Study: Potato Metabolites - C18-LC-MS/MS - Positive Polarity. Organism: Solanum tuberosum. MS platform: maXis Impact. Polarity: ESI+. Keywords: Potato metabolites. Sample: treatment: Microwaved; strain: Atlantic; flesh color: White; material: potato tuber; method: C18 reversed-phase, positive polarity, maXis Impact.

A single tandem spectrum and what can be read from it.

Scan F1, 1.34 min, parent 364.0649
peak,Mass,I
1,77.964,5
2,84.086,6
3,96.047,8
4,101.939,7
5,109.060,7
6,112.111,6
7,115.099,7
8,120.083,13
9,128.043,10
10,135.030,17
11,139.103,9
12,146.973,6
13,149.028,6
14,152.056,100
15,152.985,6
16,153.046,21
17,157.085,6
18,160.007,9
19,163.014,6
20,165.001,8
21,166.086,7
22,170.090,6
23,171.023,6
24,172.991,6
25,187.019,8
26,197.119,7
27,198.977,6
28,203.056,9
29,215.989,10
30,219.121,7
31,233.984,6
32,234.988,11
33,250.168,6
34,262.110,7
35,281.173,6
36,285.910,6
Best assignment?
Likely formula C10H14N5O8P ([M+H]+, ion C10H15N5O8P+). Confidence 0.76.
Fragment ions: 109.060 C2H9N2O3+; 112.111 C7H14N+; 135.030 C5H3N4O+
